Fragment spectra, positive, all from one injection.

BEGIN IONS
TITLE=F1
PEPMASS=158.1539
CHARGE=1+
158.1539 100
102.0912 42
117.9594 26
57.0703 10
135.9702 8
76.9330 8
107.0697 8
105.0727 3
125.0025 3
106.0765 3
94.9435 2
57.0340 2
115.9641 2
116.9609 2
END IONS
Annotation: Tentative composition C9H20NO+. Elutes at 5.8 min.
Assigned peaks: 57.0340: C3H5O+; 57.0703: C4H9+; 102.0912: C5H12NO+; 158.1539: precursor

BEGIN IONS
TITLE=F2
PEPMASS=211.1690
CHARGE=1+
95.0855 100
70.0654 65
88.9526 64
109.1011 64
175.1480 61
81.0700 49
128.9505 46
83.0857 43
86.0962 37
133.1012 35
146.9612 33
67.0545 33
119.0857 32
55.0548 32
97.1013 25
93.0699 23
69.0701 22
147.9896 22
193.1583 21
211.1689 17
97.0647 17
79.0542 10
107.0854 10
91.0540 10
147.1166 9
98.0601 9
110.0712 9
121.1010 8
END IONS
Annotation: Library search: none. Formula: undetermined. Losses from the precursor: H2O to 193.1583, 2 H2O to 175.1480. Fragments with one fitting formula: 121.1010 C9H13+, 109.1011 C8H13+, 107.0854 C8H11+, 97.1013 C7H13+, 97.0647 C6H9O+, 95.0855 C7H11+, 93.0699 C7H9+, 83.0857 C6H11+, 81.0700 C6H9+, 79.0542 C6H7+, 69.0701 C5H9+, 67.0545 C5H7+, 55.0548 C4H7+. Elutes at 5.9 min.

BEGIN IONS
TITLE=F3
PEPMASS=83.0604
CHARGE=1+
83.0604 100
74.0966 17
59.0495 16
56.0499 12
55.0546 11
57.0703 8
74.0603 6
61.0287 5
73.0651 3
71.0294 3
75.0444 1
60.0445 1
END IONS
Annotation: Tentative composition C4H7N2+. Elutes at 5.8 min.

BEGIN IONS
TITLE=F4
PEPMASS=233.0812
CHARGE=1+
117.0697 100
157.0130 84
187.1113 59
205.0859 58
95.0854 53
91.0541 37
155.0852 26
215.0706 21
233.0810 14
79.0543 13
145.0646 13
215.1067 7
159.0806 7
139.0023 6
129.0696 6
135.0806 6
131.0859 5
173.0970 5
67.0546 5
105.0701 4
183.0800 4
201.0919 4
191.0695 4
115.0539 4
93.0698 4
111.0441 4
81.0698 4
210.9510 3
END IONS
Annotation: Tentative composition C13H13O4+. Elutes at 6.0 min.
Assigned peaks: 67.0546: C5H7+; 79.0543: C6H7+; 91.0541: C7H7+; 105.0701: C8H9+; 117.0697: C9H9+; 129.0696: C10H9+; 131.0859: C10H11+; 135.0806: C9H11O+; 145.0646: C10H9O+; 155.0852: C12H11+; 159.0806: C11H11O+; 205.0859: C12H13O3+; 215.0706: C13H11O3+; 233.0810: precursor

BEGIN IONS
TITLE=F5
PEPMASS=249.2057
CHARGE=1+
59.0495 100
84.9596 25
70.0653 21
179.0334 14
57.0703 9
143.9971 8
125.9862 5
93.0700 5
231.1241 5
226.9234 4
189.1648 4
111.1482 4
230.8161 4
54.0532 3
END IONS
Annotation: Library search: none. Formula: undetermined. Fragments with one fitting formula: 70.0653 C4H8N+, 59.0495 C3H7O+, 57.0703 C4H9+. Elutes at 5.8 min.

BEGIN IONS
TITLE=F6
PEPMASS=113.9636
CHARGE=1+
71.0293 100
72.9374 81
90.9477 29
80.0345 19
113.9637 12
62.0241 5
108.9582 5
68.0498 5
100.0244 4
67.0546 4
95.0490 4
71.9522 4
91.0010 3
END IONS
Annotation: Reads as iron adduct ion (FeC2H4NO+). Elutes at 5.9 min.

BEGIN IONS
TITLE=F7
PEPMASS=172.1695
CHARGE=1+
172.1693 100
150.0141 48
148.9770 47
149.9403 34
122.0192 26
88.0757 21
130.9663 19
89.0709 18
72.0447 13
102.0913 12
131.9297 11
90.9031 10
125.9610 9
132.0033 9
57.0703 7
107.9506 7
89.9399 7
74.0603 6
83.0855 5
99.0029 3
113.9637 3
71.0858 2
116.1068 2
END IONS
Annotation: Ion C10H22NO+, likely [M+H]+ of C10H21NO; structure open. Much of the strong signal is not assigned to this ion. Elutes at 6.1 min.

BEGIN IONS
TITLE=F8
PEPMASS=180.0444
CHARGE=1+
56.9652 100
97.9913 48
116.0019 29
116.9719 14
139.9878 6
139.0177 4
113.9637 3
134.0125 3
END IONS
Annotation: Reads as calcium adduct ion (CaC6H10N3O+). Elutes at 6.2 min.

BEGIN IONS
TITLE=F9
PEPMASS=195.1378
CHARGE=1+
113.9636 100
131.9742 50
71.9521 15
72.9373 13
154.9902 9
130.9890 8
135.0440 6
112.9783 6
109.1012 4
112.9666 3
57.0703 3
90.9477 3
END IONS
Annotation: Ion C12H19O2+, likely [M+H]+ of C12H18O2; structure open. Much of the strong signal is not assigned to this ion. Elutes at 5.9 min.

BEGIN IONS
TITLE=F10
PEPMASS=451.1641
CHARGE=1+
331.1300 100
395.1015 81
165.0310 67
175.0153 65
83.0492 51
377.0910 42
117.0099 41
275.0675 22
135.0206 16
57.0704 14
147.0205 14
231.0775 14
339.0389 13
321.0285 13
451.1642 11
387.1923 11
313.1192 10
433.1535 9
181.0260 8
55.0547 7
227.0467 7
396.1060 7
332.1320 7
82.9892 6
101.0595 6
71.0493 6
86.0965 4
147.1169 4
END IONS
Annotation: Tentative composition C19H33O8P2+. Elutes at 5.8 min.
Assigned peaks: 55.0547: C4H7+; 57.0704: C4H9+; 71.0493: C4H7O+; 82.9892: H4O3P+; 83.0492: C5H7O+; 101.0595: C5H9O2+; 135.0206: C4H8O3P+; 147.0205: C5H8O3P+; 165.0310: C5H10O4P+; 175.0153: C6H8O4P+; 181.0260: C5H10O5P+; 227.0467: C10H12O4P+; 231.0775: C10H16O4P+; 313.1192: C15H22O5P+; 321.0285: C11H15O7P2+; 339.0389: C11H17O8P2+; 377.0910: C15H23O7P2+; 395.1015: C15H25O8P2+; 433.1535: C19H31O7P2+; 451.1642: precursor

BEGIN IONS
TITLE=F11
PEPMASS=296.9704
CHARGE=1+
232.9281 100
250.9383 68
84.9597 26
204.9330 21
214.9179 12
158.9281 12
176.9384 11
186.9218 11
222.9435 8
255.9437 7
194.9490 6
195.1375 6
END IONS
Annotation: Reads as inorganic or metal-containing ion. Elutes at 6.0 min.

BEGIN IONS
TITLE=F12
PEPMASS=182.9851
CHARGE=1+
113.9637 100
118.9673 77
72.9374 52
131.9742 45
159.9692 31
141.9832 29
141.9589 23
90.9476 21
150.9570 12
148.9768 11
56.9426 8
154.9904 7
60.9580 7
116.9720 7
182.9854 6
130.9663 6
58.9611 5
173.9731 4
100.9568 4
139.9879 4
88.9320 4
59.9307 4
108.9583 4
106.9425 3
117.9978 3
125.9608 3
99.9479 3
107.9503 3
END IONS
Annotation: Reads as inorganic or metal-containing ion. Elutes at 6.1 min.

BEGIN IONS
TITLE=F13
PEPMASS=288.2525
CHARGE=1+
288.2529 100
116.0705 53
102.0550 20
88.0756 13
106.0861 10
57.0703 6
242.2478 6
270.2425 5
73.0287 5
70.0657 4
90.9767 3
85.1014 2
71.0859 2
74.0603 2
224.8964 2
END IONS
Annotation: Ion C16H34NO3+, likely [M+H]+ of C16H33NO3; structure open. Elutes at 5.9 min.
Assigned peaks: 57.0703: C4H9+; 70.0657: C4H8N+; 73.0287: C3H5O2+; 88.0756: C4H10NO+; 102.0550: C4H8NO2+; 106.0861: C4H12NO2+; 116.0705: C5H10NO2+; 242.2478: C15H32NO+; 270.2425: C16H32NO2+; 288.2529: precursor

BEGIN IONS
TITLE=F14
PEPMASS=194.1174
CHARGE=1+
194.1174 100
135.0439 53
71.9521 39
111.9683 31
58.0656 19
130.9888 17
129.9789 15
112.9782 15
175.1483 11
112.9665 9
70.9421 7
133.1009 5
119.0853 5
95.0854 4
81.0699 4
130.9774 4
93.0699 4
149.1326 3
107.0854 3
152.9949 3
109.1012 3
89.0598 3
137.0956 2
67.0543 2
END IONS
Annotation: Ion C11H16NO2+, likely [M]+ of C11H16NO2; structure open. Elutes at 5.8 min.

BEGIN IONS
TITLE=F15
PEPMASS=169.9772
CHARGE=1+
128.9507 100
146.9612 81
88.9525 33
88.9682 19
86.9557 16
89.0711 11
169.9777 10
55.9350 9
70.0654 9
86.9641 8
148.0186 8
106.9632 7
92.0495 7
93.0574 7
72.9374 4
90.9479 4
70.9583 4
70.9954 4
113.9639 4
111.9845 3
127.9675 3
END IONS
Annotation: Reads as inorganic or metal-containing ion. Elutes at 5.9 min.

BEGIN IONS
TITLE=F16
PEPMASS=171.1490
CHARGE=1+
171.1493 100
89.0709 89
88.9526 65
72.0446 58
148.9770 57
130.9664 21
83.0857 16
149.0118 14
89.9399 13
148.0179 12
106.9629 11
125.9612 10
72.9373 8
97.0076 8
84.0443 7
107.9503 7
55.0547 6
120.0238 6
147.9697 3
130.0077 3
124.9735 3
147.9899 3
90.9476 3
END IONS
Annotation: Ion formula C9H19N2O+; adduct and structure open. Elutes at 6.0 min.

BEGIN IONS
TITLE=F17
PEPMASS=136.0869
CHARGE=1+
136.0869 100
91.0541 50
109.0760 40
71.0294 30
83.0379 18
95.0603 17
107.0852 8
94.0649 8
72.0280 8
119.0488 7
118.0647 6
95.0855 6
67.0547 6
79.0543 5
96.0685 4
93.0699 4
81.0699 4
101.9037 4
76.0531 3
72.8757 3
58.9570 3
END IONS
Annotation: Ion formula C7H10N3+; adduct and structure open. Elutes at 6.2 min.

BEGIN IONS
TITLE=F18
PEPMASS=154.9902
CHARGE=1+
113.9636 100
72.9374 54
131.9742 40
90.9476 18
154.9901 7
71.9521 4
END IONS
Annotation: Reads as inorganic or metal-containing ion. Elutes at 6.1 min.

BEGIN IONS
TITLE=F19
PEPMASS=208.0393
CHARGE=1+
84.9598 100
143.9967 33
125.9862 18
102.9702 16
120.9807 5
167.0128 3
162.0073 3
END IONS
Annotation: Reads as calcium adduct ion (CaC7H10N3O2+). Elutes at 6.1 min.

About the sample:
Source given for the study: food fermentation metagenome
Acquired on: Q Exactive
Preparation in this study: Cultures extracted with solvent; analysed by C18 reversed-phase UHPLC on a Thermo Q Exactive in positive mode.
Method: C18 RP-UHPLC positive, Q Exactive
Title: cheese cultures - Jan 2018
MassIVE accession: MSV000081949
